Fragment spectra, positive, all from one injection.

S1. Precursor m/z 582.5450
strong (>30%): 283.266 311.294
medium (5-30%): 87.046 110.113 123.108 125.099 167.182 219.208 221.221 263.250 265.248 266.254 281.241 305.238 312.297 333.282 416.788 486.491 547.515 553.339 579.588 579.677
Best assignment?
Ion formula probably C36H72NO4+. Retention time: 9.4 min.
Assigned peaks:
  283.266 = C18H35O2+
  311.294 = C20H39O2+
  486.491 = C30H64NO3+ (loss of C6H8O)
  547.515 = C36H67O3+ (loss of H2O + NH3)

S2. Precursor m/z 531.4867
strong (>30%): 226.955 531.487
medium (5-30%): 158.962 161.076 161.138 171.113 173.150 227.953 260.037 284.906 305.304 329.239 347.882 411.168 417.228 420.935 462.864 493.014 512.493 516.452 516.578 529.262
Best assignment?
Ion formula probably C32H64N2NaO2+. Another ion of the same compound would help confirm this. Retention time: 9.5 min.

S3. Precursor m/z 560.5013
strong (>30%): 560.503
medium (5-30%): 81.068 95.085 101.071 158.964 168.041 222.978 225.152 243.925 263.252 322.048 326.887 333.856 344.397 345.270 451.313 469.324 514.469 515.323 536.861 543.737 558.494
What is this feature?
Ion formula probably C36H66NO3+. This scan alone may not settle the call. Retention time: 9.7 min.

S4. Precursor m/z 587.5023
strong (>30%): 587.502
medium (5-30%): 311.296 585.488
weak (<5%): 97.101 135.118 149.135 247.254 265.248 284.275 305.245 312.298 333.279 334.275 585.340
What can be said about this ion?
Composition C36H68NaO4+; not identified further. Retention time: 9.4 min.

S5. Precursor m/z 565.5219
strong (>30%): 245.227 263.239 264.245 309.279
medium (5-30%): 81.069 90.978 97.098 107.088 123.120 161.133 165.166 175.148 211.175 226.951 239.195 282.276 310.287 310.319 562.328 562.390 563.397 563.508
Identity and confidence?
Ion formula probably C36H69O4+. Retention time: 9.7 min.
Assigned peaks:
  81.069 = C6H9+
  161.133 = C12H17+
  165.166 = C12H21+
  175.148 = C13H19+
  245.227 = C18H29+
  263.239 = C18H31O+
  309.279 = C20H37O2+

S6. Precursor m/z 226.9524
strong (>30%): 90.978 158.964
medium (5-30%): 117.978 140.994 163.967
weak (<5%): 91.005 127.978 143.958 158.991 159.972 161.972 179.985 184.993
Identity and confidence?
Likely inorganic or metal-containing ion. Retention time: 9.5 min.

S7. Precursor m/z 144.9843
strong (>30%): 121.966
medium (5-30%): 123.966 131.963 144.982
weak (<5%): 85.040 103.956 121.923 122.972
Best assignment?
Ion formula probably C5H2N2NaS+. This scan alone may not settle the call. Much of the strong signal is not assigned to this ion. Retention time: 9.7 min.

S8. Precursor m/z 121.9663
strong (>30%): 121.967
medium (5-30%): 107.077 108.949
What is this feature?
Likely inorganic or metal-containing ion. This scan alone may not settle the call. Retention time: 9.7 min.

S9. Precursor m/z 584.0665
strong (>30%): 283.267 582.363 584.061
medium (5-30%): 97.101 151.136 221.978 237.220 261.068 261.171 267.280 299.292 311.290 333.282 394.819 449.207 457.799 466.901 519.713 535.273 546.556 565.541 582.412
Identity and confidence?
Low-mass fragments fit 97.101 C7H13+. Retention time: 9.4 min.

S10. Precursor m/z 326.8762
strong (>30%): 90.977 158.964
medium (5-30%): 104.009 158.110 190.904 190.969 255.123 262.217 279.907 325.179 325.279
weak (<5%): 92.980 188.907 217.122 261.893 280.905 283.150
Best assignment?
Likely inorganic or metal-containing ion. Retention time: 9.5 min.

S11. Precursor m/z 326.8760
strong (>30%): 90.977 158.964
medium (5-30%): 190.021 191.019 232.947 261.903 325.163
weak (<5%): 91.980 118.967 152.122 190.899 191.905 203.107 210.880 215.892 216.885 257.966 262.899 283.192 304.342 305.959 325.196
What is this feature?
Probably not a sample metabolite as such: salt cluster ion, C2H4O4Cl2F3Na3K+. Retention time: 9.5 min.

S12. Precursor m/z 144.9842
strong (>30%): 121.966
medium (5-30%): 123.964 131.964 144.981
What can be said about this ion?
Ion formula probably C5H2N2NaS+. This scan alone may not settle the call. Much of the strong signal is not assigned to this ion. Retention time: 9.7 min.

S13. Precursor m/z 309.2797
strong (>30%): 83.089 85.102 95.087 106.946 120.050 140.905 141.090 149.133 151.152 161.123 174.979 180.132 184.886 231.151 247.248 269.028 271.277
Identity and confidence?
Composition C20H37O2+; not identified further. Possibly formed in the source. Retention time: 9.7 min.

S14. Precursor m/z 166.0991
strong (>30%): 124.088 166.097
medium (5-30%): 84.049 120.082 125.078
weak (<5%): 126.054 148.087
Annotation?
Ion formula probably C8H12N3O+. This scan alone may not settle the call. Retention time: 9.5 min.
Assigned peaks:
  124.088 = C6H10N3+ (loss of C2H2O)
  166.097 = C8H12N3O+ precursor
Candidates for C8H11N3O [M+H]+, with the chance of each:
  N-(4,6-dimethylpyrimidin-2-yl)acetamide, CC(=O)Nc1nc(C)cc(C)n1 0.19
  N-(2,4-diaminophenyl)acetamide, CC(=O)Nc1ccc(N)cc1N 0.03
  none of these 0.78

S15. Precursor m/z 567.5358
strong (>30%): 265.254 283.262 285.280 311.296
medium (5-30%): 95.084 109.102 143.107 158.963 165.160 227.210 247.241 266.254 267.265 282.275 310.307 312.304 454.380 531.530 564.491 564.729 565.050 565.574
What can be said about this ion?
Ion formula probably C36H71O4+. Retention time: 9.4 min.
Assigned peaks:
  109.102 = C8H13+
  143.107 = C8H15O2+
  265.254 = C18H33O+
  283.262 = C18H35O2+
  285.280 = C18H37O2+
  311.296 = C20H39O2+

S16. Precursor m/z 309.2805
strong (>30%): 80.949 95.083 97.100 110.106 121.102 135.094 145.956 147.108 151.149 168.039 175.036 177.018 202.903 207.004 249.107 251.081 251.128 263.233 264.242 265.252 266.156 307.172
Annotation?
Ion formula probably C20H37O2+. Possibly formed in the source. Retention time: 9.7 min.

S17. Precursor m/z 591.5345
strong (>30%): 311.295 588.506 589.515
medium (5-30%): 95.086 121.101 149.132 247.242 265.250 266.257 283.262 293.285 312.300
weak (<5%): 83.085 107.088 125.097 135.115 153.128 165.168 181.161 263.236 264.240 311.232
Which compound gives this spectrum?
Ion formula probably C38H71O4+. This scan alone may not settle the call. Retention time: 9.4 min.

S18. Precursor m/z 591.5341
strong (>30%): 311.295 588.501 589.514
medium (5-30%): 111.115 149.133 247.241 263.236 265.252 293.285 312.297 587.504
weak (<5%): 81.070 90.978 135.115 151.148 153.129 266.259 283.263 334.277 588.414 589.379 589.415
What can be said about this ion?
Composition C38H71O4+; not identified further. This scan alone may not settle the call. Retention time: 9.4 min.

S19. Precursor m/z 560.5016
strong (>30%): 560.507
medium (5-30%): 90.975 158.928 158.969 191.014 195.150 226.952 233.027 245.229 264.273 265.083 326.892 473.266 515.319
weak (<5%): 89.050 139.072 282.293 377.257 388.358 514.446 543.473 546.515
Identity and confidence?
Ion formula probably C36H66NO3+. This scan alone may not settle the call. Retention time: 9.8 min.

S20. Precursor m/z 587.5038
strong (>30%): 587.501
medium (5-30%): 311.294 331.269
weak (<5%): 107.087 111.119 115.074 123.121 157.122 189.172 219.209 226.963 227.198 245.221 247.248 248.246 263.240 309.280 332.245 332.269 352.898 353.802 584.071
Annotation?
Ion formula probably C36H68NaO4+. Another ion of the same compound would help confirm this. Retention time: 9.6 min.

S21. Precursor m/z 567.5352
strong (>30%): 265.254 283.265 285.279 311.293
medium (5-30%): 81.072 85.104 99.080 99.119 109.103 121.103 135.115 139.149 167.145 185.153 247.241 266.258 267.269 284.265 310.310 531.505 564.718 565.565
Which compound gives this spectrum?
Composition C36H71O4+; not identified further. This scan alone may not settle the call. Retention time: 9.4 min.
Assigned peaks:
  99.080 = C6H11O+
  109.103 = C8H13+
  121.103 = C9H13+
  139.149 = C10H19+
  167.145 = C11H19O+
  185.153 = C11H21O2+
  265.254 = C18H33O+
  267.269 = C18H35O+
  283.265 = C18H35O2+
  285.279 = C18H37O2+

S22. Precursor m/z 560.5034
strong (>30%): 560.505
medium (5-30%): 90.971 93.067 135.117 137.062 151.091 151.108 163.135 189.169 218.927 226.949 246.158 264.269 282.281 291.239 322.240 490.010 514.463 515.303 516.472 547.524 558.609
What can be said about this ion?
Ion formula probably C36H66NO3+. This scan alone may not settle the call. Retention time: 9.7 min.

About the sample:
Organism: Homo sapiens
Instrument: impact
Sample: time: day 24; method: C18 reverse phase, ESI positive, Maxis Impact HD; clinical group: healthy; material: feces; extract: ethanol-water (9:1)
Project: Malawi Legume Study
Keywords: Stool, metabolomics
Repository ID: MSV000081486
